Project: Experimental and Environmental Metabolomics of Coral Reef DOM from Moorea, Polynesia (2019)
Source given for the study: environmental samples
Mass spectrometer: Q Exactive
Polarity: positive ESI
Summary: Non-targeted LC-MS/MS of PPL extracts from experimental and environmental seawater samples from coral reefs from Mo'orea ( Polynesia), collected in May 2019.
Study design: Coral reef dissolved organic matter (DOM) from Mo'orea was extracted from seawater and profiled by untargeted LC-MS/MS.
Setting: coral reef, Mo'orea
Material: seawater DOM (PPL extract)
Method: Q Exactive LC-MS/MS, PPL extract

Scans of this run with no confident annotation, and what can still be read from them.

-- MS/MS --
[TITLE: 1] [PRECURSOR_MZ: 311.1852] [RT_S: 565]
103.075 : 6 C5H11O2+; 119.049 : 9 C8H7O+ (C9H20O4 lost); 153.055 : 8 C8H9O3+ (C9H18O2 lost); 157.101 : 5 C12H13+ (C5H14O5 lost); 181.050 : 4 C9H9O4+ (C8H18O lost); 191.107 : 5 C12H15O2+ (C5H12O3 lost);
209.117 : 100 C12H17O3+ (C5H10O2 lost); 237.112 : 83 C13H17O4+ (C4H10O lost); 255.123 : 16 C13H19O5+ (C4H8 lost); 293.175 : 7 C17H25O4+ (H2O lost)
Result: Ion C17H27O5+, likely [M+H]+ of C17H26O5; structure open.

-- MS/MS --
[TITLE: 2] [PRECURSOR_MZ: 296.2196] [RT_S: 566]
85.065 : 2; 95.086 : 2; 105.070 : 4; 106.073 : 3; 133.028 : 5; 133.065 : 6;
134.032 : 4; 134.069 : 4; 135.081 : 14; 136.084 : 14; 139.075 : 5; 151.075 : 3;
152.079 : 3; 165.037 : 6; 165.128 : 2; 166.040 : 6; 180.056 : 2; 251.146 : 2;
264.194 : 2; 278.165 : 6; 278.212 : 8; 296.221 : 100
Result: Precursor loses CH4O to 264.194. By mass alone: 95.086 C7H11+, 85.065 C5H9O+.

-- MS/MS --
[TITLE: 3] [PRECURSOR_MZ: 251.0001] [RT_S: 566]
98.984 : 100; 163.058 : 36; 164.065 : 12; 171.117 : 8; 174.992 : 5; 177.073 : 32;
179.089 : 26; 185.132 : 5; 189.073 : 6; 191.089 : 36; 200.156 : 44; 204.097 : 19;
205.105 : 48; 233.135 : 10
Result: Tentatively Bis-(1-chloro-2-propyl) phosphate, CC(CCl)OP(=O)(O)OC(C)CCl (C6H13Cl2O4P, [M+H]+). Much of the strong signal is not assigned to this ion.

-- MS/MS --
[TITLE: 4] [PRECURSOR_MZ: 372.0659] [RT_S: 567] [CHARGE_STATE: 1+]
81.070 : 4 C6H9+; 93.070 : 4 C7H9+; 95.086 : 5 C7H11+; 98.984 : 100; 107.086 : 7 C8H11+; 109.101 : 5 C8H13+;
123.117 : 8 C9H15+; 135.080 : 5 C9H11O+; 174.992 : 33; 251.000 : 19; 253.216 : 9; 279.042 : 43;
292.207 : 6; 327.009 : 7 C9H19Cl3O4P+ (C2H7N lost)
Result: Tentative composition C11H26Cl3NO4P+.

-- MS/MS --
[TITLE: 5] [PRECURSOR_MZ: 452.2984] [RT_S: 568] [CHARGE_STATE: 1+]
119.049 : 4 C8H7O+; 194.116 : 5 C9H17NNaO2+; 420.272 : 100 C22H39NNaO5+ (CH4O lost); 452.298 : 55 precursor
Result: Ion C23H43NNaO6+, likely [M+Na]+ of C23H43NO6; structure open.

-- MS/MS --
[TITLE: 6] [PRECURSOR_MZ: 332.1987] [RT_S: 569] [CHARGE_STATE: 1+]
98.984 : 26 C2H4KO2+; 109.101 : 13 C8H13+; 137.096 : 5 C9H13O+ (C9H18KNO lost); 154.123 : 100 C9H16NO+ (C9H15KO lost); 172.133 : 88 C9H18NO2+ (C9H13K lost)
Result: Tentative composition C18H31KNO2+. Another ion of the same compound would help confirm this.

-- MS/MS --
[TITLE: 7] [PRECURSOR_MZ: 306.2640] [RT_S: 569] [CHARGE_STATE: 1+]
81.070 : 10 C6H9+; 93.070 : 7 C7H9+; 95.086 : 22 C7H11+; 96.089 : 9; 99.044 : 7 C5H7O2+; 107.086 : 9 C8H11+ (C8H25NO4 lost);
109.101 : 12 C8H13+ (C8H23NO4 lost); 119.086 : 5 C9H11+ (C7H25NO4 lost); 121.101 : 7 C9H13+ (C7H23NO4 lost); 130.159 : 33; 135.080 : 6 C9H11O+ (C7H25NO3 lost); 145.122 : 100 C8H17O2+ (C8H19NO2 lost);
149.132 : 5 C11H17+ (C5H19NO4 lost); 177.127 : 77; 199.133 : 6; 213.148 : 7; 268.300 : 26; 270.279 : 17;
271.170 : 5; 288.203 : 9; 289.183 : 7; 289.236 : 6
Result: Tentative composition C16H36NO4+. This scan alone may not settle the call.

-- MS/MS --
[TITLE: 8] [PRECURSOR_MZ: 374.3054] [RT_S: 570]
81.070 : 2 C6H9+; 85.065 : 2 C5H9O+; 93.070 : 2 C7H9+; 95.085 : 3 C7H11+; 97.065 : 2 C6H9O+; 98.984 : 11;
107.086 : 3 C8H11+; 109.101 : 2 C8H13+; 121.101 : 2 C9H13+; 125.096 : 2 C8H13O+; 127.075 : 4 C7H11O2+; 149.060 : 6 C9H9O2+;
153.091 : 4 C9H13O2+; 155.107 : 2 C9H15O2+; 167.107 : 2 C10H15O2+; 173.118 : 2; 174.993 : 2; 185.117 : 5;
261.185 : 20 C17H25O2+ (C7H15N lost); 292.227 : 9 C18H30NO2+ (C6H10 lost); 356.295 : 2 C24H38NO+ (H2O lost); 374.307 : 100 precursor
Result: Ion formula C24H40NO2+; adduct and structure open. This scan alone may not settle the call.

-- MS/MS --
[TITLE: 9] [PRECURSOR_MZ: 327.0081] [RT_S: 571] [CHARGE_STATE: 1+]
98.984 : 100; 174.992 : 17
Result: Tentative composition C9H19Cl3O4P+. Likely class: Organic phosphoric acids and derivatives.
Chance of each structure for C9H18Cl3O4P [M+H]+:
  Tris(1-chloro-2-propyl)phosphate, CC(CCl)OP(=O)(OC(C)CCl)OC(C)CCl, p=30%
  not listed, p=70%

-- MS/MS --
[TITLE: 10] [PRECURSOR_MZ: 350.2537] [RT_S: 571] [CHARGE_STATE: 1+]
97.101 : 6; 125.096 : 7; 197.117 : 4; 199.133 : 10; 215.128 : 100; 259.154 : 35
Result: Ion formula C17H36NO6+; adduct and structure open. Much of the strong signal is not assigned to this ion.

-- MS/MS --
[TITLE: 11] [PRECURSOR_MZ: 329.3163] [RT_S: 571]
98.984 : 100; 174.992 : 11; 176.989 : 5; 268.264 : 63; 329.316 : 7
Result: Ion C19H41N2O2+, likely [M+H]+ of C19H40N2O2; structure open. Much of the strong signal is not assigned to this ion.

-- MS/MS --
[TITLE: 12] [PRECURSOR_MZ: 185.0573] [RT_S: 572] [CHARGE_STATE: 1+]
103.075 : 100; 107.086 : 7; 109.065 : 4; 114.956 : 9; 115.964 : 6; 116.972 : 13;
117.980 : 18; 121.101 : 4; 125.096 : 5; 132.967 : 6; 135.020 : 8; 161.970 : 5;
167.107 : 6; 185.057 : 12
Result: Ion formula C10H10NaO2+; adduct and structure open. Another ion of the same compound would help confirm this. Much of the strong signal is not assigned to this ion.

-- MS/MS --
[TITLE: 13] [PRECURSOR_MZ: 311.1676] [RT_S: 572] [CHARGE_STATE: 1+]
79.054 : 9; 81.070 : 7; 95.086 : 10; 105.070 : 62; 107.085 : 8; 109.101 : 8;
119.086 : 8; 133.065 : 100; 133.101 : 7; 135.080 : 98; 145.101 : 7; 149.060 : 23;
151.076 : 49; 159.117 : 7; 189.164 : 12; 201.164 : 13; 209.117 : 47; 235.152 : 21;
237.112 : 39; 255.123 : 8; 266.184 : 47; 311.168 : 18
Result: Tentative formulas, best first: C17H27O3S+, score 0.59. Under C17H27O3S+: main product ions: 235.152 C15H23S+, 209.117 C12H17O3+, 201.164 C15H21+, 189.164 C14H21+, 159.117 C12H15+, 151.076 C9H11O2+, 149.060 C9H9O2+, 145.101 C11H13+, 135.080 C9H11O+, 133.101 C10H13+, 133.065 C9H9O+, 119.086 C9H11+, 109.101 C8H13+, 107.085 C8H11+, 105.070 C8H9+, 95.086 C7H11+, 81.070 C6H9+, 79.054 C6H7+.

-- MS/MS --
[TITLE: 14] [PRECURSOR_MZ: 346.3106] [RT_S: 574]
81.070 : 7 C6H9+; 91.054 : 24 C7H7+; 95.086 : 9 C7H11+; 105.070 : 24 C8H9+; 127.112 : 6 C8H15O+; 133.065 : 59 C9H9O+;
135.080 : 100 C9H11O+; 151.075 : 35; 155.143 : 5 C10H19O+ (C13H21N lost); 211.206 : 56 C14H27O+ (C9H13N lost); 254.248 : 6 C16H32NO+ (C7H8 lost); 311.167 : 76;
346.311 : 79 precursor
Result: Tentative composition C23H40NO+.

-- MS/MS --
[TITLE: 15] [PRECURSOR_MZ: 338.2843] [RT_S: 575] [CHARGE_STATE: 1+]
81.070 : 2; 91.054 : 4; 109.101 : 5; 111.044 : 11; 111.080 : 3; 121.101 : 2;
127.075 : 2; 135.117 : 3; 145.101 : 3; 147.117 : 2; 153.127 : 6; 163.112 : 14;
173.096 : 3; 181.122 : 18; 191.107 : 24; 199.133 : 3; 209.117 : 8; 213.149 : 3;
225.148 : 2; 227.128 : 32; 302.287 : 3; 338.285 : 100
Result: By mass alone: 147.117 C11H15+, 145.101 C11H13+, 135.117 C10H15+, 127.075 C7H11O2+, 121.101 C9H13+, 111.080 C7H11O+, 111.044 C6H7O2+, 109.101 C8H13+, 91.054 C7H7+, 81.070 C6H9+.

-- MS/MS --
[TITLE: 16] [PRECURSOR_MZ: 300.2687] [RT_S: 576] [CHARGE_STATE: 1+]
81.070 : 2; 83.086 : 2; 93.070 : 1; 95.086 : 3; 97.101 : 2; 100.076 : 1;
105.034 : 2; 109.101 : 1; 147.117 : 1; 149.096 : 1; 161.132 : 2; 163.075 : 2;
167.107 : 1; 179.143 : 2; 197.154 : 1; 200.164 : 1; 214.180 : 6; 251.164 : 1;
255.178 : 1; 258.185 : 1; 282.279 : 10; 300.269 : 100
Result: Tentative composition C21H34N+. May be an in-source fragment.

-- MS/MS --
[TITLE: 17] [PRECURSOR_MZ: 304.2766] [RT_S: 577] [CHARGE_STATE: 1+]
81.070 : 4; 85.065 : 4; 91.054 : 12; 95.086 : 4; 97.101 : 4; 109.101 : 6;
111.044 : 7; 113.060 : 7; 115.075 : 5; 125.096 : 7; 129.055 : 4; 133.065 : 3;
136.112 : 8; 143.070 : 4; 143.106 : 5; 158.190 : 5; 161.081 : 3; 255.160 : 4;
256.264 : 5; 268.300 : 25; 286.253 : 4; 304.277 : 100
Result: Precursor loses HCl to 268.300. By mass alone: 158.190 C10H24N+, 136.112 C9H14N+, 109.101 C8H13+, 97.101 C7H13+, 95.086 C7H11+, 91.054 C7H7+, 85.065 C5H9O+, 81.070 C6H9+. Possible markers: 91.054 (benzyl or tropylium).

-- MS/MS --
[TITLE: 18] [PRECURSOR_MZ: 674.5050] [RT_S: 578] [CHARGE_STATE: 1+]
99.081 : 5 C6H11O+; 101.096 : 4 C6H13O+; 115.075 : 15 C6H11O2+; 117.091 : 100 C6H13O2+; 175.133 : 42 C9H19O3+; 233.175 : 15 C12H25O4+
Result: [M+NH4]+ of C33H68O12, probably PPG (11), CC(O)COC(C)COC(C)COC(C)COC(C)COC(C)COC(C)COC(C)COC(C)COC(C)COC(C)CO. Likely class: Organooxygen compounds.
Chance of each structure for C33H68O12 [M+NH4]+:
  PPG (11), CC(O)COC(C)COC(C)COC(C)COC(C)COC(C)COC(C)COC(C)COC(C)COC(C)COC(C)CO, p=71%
  not listed, p=29%

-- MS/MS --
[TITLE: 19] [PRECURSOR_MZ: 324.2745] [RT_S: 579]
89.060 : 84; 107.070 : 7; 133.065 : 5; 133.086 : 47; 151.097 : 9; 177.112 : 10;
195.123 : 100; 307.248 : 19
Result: Precursor loses NH3 to 307.248. By mass alone: 151.097 C6H15O4+, 107.070 C4H11O3+, 89.060 C4H9O2+. Possible markers: 89.060 (polyethylene glycol unit).

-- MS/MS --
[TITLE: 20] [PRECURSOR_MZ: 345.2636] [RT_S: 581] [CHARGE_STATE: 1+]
81.070 : 35 C6H9+; 85.101 : 43 C6H13+; 93.070 : 32 C7H9+; 95.086 : 43 C7H11+; 97.101 : 20 C7H13+; 99.080 : 16 C6H11O+;
107.086 : 26 C8H11+; 109.101 : 17 C8H13+; 113.096 : 43 C7H13O+; 121.101 : 62 C9H13+; 125.096 : 17 C8H13O+; 139.112 : 56 C9H15O+;
141.127 : 16 C9H17O+; 147.117 : 23 C11H15+ (C8H22O5 lost); 149.096 : 23 C10H13O+ (C9H24O4 lost); 155.107 : 21 C9H15O2+ (C10H22O3 lost); 165.128 : 27 C11H17O+ (C8H20O4 lost); 183.138 : 24 C11H19O2+ (C8H18O3 lost);
217.143 : 27 C11H21O4+ (C8H16O lost); 277.216 : 100 C18H29O2+ (CH8O3 lost); 295.227 : 48 C18H31O3+ (CH6O2 lost); 309.243 : 47 C19H33O3+ (2 H2O lost)
Result: Tentatively the lipid FA 18:1;O3 methyl ester (C19H36O5, [M+H]+).

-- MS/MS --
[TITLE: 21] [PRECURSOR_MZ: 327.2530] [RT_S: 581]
81.070 : 24 C6H9+; 85.101 : 56 C6H13+; 93.070 : 18 C7H9+; 95.086 : 33 C7H11+; 98.984 : 100; 103.075 : 72 C5H11O2+;
107.086 : 19 C8H11+; 113.096 : 49 C7H13O+; 121.101 : 42 C9H13+; 139.112 : 34 C9H15O+ (C10H20O3 lost); 141.127 : 13 C9H17O+ (C10H18O3 lost); 149.096 : 17 C10H13O+ (C9H22O3 lost);
155.107 : 19 C9H15O2+ (C10H20O2 lost); 165.055 : 24; 165.127 : 15 C11H17O+ (C8H18O3 lost); 167.107 : 12 C10H15O2+ (C9H20O2 lost); 174.992 : 17; 183.138 : 24 C11H19O2+ (C8H16O2 lost);
215.068 : 15; 277.216 : 57 C18H29O2+ (CH6O2 lost); 295.227 : 27 C18H31O3+ (CH4O lost); 309.245 : 21
Result: Ion C19H35O4+, likely [M+H]+ of C19H34O4; structure open.

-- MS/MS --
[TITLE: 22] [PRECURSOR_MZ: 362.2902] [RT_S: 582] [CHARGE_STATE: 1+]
81.070 : 20 C6H9+; 85.101 : 46 C6H13+; 93.070 : 17 C7H9+; 95.085 : 32 C7H11+; 97.101 : 16 C7H13+; 107.085 : 19 C8H11+;
113.096 : 55 C7H13O+; 121.101 : 33 C9H13+; 125.096 : 22 C8H13O+; 139.112 : 36 C9H15O+; 141.127 : 16 C9H17O+; 147.117 : 15 C11H15+;
149.096 : 20 C10H13O+; 155.106 : 15 C9H15O2+; 165.127 : 22 C11H17O+ (C8H23NO4 lost); 167.107 : 16 C10H15O2+ (C9H25NO3 lost); 183.138 : 20 C11H19O2+ (C8H21NO3 lost); 185.117 : 33 C10H17O3+ (C9H23NO2 lost);
217.143 : 22 C11H21O4+ (C8H19NO lost); 277.216 : 99 C18H29O2+ (CH11NO3 lost); 295.227 : 100 C18H31O3+ (CH9NO2 lost); 309.242 : 78 C19H33O3+ (2 H2O + NH3 lost)
Result: Tentatively the lipid FA 18:1;O3 methyl ester (C19H36O5, [M+NH4]+).
